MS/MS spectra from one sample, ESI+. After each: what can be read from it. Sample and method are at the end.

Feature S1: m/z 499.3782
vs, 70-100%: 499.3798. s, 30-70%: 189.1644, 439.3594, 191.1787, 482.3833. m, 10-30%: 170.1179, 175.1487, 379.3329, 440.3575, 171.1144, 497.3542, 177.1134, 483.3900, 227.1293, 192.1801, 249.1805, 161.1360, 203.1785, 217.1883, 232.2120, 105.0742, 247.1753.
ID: Ion formula probably C32H51O4+. It comes off at 459 s.

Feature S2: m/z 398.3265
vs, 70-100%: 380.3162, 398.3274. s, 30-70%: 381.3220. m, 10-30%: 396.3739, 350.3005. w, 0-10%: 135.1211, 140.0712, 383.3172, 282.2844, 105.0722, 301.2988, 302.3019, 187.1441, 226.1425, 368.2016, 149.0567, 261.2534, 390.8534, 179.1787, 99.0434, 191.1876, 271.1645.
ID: Ion formula probably C23H44NO4+. It comes off at 462 s.
Assigned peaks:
m/z 99.0434 C5H7O2+
m/z 140.0712 C7H10NO2+
m/z 179.1787 C13H23+
m/z 226.1425 C12H20NO3+
m/z 380.3162 C23H42NO3+
m/z 398.3274 precursor

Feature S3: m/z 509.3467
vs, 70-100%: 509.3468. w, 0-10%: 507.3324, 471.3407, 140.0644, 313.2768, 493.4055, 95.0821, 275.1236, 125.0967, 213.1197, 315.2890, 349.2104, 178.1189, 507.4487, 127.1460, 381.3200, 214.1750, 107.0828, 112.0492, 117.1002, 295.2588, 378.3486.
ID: Ion formula probably C27H50NaO7+. Another ion of the same compound would help confirm this. It comes off at 465 s.

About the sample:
Species: Homo sapiens
Instrument: maXis
Preparation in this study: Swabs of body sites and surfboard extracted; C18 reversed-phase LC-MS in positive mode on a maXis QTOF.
Sample metadata: method: C18 reversed phase, positive mode, maXis; material: surfboard surface swab
Title: Surferbiome Ireland
Tags: surfer, american gut
